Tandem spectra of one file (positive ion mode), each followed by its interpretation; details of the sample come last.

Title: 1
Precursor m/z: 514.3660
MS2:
103.079, 14
117.096, 8
131.074, 100
132.079, 7
175.137, 4
189.115, 8 C9H17O4+
447.294, 41 C23H43O8+ (loss of CH9NO2)
512.273, 4
ID: Tentative composition C24H52NO10+. This scan alone may not settle the call. (p = 0.68). Observed at 5.1 min.

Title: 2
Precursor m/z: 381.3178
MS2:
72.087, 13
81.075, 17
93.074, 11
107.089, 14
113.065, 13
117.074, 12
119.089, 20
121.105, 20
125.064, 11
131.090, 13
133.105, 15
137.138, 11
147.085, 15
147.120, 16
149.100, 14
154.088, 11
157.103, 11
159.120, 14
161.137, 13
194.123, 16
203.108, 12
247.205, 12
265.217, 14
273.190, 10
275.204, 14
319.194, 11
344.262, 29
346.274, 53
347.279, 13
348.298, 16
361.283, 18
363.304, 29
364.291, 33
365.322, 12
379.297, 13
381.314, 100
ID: Precursor loses NH3 to 364.291. Small ions: 157.103 C12H13+. Observed at 5.2 min.

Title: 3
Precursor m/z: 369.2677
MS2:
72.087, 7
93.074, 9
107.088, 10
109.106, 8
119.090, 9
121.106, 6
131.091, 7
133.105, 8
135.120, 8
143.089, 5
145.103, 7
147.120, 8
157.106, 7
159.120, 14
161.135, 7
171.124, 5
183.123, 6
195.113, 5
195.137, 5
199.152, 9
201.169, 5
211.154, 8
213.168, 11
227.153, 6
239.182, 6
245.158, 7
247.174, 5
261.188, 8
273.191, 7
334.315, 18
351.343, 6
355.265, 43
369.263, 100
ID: Tentative composition C21H37O5+. Another ion of the same compound would help confirm this. Observed at 5.5 min.

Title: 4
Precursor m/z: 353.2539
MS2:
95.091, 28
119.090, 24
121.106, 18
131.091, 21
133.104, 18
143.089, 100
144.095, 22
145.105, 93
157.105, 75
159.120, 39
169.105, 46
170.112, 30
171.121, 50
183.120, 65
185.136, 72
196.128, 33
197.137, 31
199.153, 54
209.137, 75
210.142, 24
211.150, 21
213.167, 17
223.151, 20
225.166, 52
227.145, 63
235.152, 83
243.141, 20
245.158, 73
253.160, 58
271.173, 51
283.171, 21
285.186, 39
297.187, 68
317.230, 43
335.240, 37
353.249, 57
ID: Formula candidates: C21H37O2S+, score 0.74. Under C21H37O2S+: fragment formulas: 335.240 C21H35OS+, 317.230 C21H33S+, 297.187 C17H29O2S+, 271.173 C15H27O2S+, 245.158 C13H25O2S+, 243.141 C13H23O2S+, 235.152 C15H23S+, 223.151 C14H23S+, 213.167 C13H25S+, 209.137 C13H21S+, 199.153 C12H23S+, 197.137 C12H21S+, 185.136 C11H21S+, 183.120 C11H19S+, 171.121 C10H19S+, 169.105 C10H17S+, 159.120 C9H19S+, 157.105 C9H17S+, 145.105 C8H17S+, 143.089 C8H15S+, 133.104 C7H17S+, 131.091 C7H15S+, 119.090 C6H15S+. Observed at 5.1 min.

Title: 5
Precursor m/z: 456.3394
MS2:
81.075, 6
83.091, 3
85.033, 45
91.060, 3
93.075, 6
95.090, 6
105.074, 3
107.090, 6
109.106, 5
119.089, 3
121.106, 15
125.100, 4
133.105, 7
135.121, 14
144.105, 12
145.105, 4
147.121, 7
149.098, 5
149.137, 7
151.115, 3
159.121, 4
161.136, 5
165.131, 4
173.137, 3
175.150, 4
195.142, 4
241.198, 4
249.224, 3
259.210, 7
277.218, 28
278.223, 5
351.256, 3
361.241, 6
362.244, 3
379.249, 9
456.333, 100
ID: Tentative composition C25H46NO6+. Observed at 5.6 min.

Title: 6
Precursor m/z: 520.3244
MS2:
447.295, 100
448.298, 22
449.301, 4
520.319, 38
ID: Tentative composition C24H48NaO10+. The selected precursor is its M+1 isotope peak. (p = 0.58). Observed at 5.2 min.

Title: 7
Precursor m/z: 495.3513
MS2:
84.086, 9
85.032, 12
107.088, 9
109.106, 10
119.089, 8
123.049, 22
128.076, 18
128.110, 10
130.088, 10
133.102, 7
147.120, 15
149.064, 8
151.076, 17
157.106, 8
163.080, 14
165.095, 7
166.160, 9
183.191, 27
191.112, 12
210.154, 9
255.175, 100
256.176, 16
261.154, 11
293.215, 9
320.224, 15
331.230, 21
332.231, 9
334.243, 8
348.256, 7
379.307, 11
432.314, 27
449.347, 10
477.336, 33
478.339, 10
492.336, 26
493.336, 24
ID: Small ions: 166.160 C11H20N+, 133.102 C10H13+, 130.088 C6H12NO2+. Observed at 5.5 min.

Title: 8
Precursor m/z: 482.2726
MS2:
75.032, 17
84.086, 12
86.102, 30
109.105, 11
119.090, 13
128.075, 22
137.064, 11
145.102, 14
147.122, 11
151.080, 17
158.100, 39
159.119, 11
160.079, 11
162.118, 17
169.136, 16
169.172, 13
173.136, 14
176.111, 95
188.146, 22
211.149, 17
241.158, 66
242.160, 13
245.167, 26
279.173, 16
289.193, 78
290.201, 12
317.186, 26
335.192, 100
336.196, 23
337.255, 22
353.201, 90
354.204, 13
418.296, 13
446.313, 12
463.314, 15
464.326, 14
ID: Small ions: 169.172 C10H21N2+, 145.102 C11H13+. Observed at 5.4 min.

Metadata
Organism or sample type: Mus musculus
Acquired on: impact
This injection: method: LC-MS C18 positive ESI, maXis Impact; infection phase: post; health: Chagas disease (infected); latitude and longitude as deposited: 32.84 N, 117.26 W; extract: 50% methanol; material: feces; treatment: Trypanosoma cruzi infection (CL+Luc); time: day 7 post-infection
